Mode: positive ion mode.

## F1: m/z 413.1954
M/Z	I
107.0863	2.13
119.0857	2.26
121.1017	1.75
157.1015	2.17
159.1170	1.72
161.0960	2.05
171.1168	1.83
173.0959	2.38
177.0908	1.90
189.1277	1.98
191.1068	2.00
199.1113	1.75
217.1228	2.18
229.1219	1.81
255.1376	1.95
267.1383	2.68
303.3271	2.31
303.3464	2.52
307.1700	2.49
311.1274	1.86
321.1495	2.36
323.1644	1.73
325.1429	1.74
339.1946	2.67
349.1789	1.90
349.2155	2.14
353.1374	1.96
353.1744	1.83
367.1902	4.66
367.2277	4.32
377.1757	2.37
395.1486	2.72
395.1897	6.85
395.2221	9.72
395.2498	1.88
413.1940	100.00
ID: Neutral losses: 2 H2O to 377.1757, C6H10O4 to 267.1383. By mass alone: 159.1170 C12H15+, 157.1015 C12H13+, 121.1017 C9H13+, 119.0857 C9H11+, 107.0863 C8H11+. RT = 10.3 min

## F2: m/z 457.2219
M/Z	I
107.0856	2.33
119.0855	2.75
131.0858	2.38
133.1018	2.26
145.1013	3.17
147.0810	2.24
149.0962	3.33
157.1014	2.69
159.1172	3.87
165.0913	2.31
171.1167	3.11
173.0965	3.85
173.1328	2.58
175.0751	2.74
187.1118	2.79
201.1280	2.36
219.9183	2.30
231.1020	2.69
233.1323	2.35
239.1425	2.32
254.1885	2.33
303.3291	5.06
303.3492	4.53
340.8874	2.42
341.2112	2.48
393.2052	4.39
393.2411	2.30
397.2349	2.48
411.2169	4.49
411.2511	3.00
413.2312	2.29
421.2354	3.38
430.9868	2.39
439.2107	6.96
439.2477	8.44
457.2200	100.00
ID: Neutral losses: CH2O2 to 411.2169. By mass alone: 173.1328 C13H17+, 159.1172 C12H15+, 157.1014 C12H13+, 145.1013 C11H13+, 133.1018 C10H13+, 131.0858 C10H11+, 119.0855 C9H11+, 107.0856 C8H11+. RT = 10.3 min

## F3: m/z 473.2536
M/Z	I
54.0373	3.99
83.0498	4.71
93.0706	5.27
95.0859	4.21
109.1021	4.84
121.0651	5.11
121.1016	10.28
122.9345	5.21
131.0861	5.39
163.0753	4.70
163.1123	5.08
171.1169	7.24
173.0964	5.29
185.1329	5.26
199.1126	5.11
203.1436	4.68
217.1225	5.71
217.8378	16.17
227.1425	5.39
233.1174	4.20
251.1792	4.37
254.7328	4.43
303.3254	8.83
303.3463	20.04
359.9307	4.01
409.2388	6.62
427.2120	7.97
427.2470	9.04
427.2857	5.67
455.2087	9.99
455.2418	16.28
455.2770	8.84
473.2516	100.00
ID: Neutral losses: CH2O2 + H2O to 409.2388. By mass alone: 171.1169 C13H15+, 163.1123 C11H15O+, 131.0861 C10H11+, 121.1016 C9H13+, 121.0651 C8H9O+, 109.1021 C8H13+, 95.0859 C7H11+, 93.0706 C7H9+, 83.0498 C5H7O+. RT = 10.4 min

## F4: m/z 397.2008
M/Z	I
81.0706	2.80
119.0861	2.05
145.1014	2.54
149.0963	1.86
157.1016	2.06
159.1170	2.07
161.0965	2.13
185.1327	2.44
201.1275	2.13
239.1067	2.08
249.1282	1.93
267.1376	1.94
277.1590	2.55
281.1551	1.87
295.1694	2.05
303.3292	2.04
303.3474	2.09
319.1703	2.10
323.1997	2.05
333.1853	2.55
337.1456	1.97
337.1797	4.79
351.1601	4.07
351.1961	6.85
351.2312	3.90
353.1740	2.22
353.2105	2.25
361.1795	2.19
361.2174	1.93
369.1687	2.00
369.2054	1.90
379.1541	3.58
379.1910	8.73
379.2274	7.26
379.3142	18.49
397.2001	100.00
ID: Neutral losses: H2O to 379.1910, CH2O2 to 351.1961, C2H6O to 351.1601, CH2O2 + H2O to 333.1853. By mass alone: 159.1170 C12H15+, 157.1016 C12H13+, 145.1014 C11H13+, 119.0861 C9H11+, 81.0706 C6H9+. RT = 10.4 min

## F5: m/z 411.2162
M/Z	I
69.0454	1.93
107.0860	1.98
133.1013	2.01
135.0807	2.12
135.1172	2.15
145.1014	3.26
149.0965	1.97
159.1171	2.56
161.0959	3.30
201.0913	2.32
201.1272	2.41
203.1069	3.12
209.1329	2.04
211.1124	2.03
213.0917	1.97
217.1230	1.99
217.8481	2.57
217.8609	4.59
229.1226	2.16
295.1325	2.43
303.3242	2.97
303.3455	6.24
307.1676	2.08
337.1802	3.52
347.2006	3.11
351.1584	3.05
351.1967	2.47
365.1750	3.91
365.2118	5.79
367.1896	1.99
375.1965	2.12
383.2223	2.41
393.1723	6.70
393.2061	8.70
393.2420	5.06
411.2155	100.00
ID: Neutral losses: CH2O2 to 365.2118, C2H6O to 365.1750, C2H4O2 to 351.1967, CH2O2 + H2O to 347.2006. By mass alone: 159.1171 C12H15+, 149.0965 C10H13O+, 145.1014 C11H13+, 135.1172 C10H15+, 135.0807 C9H11O+, 133.1013 C10H13+, 107.0860 C8H11+, 69.0454 C3H5N2+. RT = 10.4 min

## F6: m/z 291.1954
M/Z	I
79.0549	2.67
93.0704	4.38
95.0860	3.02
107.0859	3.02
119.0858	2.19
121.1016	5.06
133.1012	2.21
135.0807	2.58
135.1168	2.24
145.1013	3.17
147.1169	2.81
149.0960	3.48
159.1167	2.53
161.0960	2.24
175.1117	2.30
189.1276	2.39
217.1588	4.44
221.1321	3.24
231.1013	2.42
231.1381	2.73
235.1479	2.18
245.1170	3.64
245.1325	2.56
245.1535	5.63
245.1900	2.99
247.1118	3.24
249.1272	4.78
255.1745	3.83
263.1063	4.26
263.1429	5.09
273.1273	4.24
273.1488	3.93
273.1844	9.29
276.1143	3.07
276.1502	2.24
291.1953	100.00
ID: Composition C18H27O3+; not identified further. RT = 10.5 min

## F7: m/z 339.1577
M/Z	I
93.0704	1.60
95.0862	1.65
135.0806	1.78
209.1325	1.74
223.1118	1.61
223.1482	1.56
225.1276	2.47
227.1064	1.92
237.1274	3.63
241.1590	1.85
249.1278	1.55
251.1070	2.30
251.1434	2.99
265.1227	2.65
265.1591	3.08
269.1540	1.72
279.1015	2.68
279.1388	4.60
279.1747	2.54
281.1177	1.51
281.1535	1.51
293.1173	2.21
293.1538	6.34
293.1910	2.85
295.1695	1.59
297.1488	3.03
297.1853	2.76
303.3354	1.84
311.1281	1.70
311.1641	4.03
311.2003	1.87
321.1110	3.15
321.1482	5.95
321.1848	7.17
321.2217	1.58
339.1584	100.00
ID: Ion formula probably C19H24NaO4+. Another ion of the same compound would help confirm this. (p = 0.72). RT = 10.5 min.
Peak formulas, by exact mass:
  93.0704: C7H9+
  95.0862: C7H11+
  135.0806: C9H11O+
  209.1325: C16H17+
  223.1118: C16H15O+
  223.1482: C17H19+
  225.1276: C16H17O+
  241.1590: C17H21O+ loss of C2H3NaO3
  249.1278: C18H17O+ loss of CH7NaO3
  251.1070: C17H15O2+ loss of C2H9NaO2
  251.1434: C18H19O+ loss of CH5NaO3
  265.1227: C18H17O2+ loss of CH7NaO2
  265.1591: C19H21O+ loss of H3NaO3
  269.1540: C18H21O2+ loss of CH3NaO2
  279.1015: C16H16NaO3+ loss of C3H8O
  279.1388: C19H19O2+ loss of H5NaO2
  281.1535: C17H22NaO2+ loss of C2H2O2
  297.1488: C19H21O3+ loss of H3NaO
  311.1641: C18H24NaO3+ loss of CO
  321.1482: C19H22NaO3+ loss of H2O
  339.1584: C19H24NaO4+ (precursor)

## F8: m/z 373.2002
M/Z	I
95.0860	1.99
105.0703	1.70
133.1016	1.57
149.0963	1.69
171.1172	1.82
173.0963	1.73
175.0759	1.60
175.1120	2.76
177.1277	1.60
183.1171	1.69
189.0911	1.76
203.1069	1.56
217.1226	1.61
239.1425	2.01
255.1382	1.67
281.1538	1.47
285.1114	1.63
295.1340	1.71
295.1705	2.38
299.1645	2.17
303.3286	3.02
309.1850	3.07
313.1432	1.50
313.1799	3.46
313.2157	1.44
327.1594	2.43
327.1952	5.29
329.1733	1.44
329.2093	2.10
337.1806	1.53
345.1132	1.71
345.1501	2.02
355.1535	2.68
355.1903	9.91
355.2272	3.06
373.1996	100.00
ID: Tentative formulas, best first: C17H30ClN4O3+, score 0.09. Neutral losses: H2O to 355.1903, CH2O2 to 327.1952, C2H4O2 to 313.1799, CH2O2 + H2O to 309.1850. By mass alone: 171.1172 C13H15+, 133.1016 C10H13+, 105.0703 C8H9+, 95.0860 C7H11+. RT = 10.5 min

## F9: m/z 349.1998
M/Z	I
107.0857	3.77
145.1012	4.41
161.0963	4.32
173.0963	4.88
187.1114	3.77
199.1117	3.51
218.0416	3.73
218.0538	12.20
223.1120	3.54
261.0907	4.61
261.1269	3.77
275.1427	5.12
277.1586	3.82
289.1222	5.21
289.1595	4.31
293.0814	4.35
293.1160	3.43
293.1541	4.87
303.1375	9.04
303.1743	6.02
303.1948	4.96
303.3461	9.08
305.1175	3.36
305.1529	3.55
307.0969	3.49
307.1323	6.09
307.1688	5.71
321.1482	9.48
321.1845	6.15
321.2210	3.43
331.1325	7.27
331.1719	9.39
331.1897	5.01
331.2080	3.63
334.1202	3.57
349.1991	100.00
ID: Neutral losses: H2O to 331.1897, CH2O2 to 303.1948. By mass alone: 145.1012 C11H13+, 107.0857 C8H11+. RT = 10.5 min

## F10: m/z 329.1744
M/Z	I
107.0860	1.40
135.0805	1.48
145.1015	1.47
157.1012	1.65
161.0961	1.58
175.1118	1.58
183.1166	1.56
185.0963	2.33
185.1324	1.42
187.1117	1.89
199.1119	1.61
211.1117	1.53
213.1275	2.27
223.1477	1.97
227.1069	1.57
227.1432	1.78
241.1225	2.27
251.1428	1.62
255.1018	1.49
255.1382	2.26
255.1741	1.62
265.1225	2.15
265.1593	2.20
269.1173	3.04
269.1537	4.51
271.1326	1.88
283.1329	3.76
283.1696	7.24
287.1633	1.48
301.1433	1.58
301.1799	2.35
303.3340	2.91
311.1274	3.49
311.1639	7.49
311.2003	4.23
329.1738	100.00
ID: Neutral losses: CO to 301.1799, CH2O2 to 283.1696, C2H6O to 283.1329, C2H4O2 to 269.1537. By mass alone: 157.1012 C12H13+, 145.1015 C11H13+, 107.0860 C8H11+. RT = 10.5 min

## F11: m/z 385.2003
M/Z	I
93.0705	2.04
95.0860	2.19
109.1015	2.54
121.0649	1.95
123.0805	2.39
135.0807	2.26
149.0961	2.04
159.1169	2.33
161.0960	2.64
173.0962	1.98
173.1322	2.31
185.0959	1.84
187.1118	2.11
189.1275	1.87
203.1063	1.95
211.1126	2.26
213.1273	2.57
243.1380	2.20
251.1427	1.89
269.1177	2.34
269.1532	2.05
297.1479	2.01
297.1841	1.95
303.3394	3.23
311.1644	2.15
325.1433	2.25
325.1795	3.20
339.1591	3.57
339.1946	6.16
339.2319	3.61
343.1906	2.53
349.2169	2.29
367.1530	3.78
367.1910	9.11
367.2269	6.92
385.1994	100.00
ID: Neutral losses: H2O to 367.1910, C2H2O to 343.1906, C2H6O to 339.1591, C2H4O2 to 325.1795. By mass alone: 135.0807 C9H11O+, 109.1015 C8H13+, 95.0860 C7H11+, 93.0705 C7H9+. RT = 10.6 min

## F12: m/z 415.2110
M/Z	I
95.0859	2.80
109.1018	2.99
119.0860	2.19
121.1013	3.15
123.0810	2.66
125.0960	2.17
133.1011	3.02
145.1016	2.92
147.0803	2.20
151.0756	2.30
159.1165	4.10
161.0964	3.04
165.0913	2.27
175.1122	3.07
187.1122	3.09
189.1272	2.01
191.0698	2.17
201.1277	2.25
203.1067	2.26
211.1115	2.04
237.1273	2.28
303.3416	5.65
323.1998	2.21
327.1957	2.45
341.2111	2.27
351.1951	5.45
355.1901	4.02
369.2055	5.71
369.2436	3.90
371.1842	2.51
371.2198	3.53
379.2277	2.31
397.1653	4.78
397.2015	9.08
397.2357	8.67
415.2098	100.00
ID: Neutral losses: H2O to 397.2015, C2H2O3 to 341.2111. By mass alone: 145.1016 C11H13+, 123.0810 C8H11O+, 121.1013 C9H13+, 119.0860 C9H11+, 109.1018 C8H13+, 95.0859 C7H11+. RT = 10.6 min

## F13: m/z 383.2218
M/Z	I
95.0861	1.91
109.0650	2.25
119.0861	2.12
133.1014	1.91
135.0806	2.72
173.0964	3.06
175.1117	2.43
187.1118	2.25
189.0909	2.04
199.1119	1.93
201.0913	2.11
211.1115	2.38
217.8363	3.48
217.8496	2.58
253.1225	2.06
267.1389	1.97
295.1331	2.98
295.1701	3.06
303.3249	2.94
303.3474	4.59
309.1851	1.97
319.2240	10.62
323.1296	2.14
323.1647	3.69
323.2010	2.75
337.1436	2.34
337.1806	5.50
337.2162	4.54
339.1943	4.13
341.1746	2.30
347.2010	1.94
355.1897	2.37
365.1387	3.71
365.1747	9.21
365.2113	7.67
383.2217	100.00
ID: Composition C24H31O4+; not identified further. RT = 10.6 min

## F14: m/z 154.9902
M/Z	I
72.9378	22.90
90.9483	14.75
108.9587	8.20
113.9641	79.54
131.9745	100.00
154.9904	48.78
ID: Likely inorganic or metal-containing ion. (p = 0.80). RT = 10.6 min

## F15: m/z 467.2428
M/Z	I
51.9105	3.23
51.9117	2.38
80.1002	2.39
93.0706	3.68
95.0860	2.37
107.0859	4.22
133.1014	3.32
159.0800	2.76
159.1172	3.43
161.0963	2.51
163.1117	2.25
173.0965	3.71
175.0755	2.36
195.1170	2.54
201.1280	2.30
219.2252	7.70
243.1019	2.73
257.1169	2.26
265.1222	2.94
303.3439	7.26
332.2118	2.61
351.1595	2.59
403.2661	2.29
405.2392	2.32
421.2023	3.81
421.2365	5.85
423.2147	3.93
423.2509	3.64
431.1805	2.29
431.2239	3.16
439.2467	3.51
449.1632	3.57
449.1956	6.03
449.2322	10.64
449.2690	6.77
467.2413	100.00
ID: Neutral losses: 2 H2O to 431.2239, C2H6O to 421.2023. By mass alone: 159.1172 C12H15+, 133.1014 C10H13+, 107.0859 C8H11+, 95.0860 C7H11+, 93.0706 C7H9+. RT = 10.7 min

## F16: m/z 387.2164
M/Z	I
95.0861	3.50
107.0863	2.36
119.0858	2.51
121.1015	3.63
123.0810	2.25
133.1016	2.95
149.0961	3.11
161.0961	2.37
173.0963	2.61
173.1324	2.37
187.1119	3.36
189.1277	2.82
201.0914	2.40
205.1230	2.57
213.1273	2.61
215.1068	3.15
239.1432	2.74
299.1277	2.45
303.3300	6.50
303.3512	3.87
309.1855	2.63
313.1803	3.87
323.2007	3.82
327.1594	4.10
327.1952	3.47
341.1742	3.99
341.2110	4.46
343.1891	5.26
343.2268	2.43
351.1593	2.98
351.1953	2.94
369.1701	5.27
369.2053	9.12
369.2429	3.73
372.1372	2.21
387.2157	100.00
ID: Neutral losses: CH2O2 + H2O to 323.2007. By mass alone: 133.1016 C10H13+, 123.0810 C8H11O+, 121.1015 C9H13+, 119.0858 C9H11+, 107.0863 C8H11+, 95.0861 C7H11+. RT = 10.7 min

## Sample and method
Instrument: Orbitrap QExactive HF
Preparation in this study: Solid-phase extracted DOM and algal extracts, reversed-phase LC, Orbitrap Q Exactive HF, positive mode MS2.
Run details: material: Suwannee River NOM reference standard; run type: standard
Data set: DOM Interlab-LCMS 2021 - lab15
Accession: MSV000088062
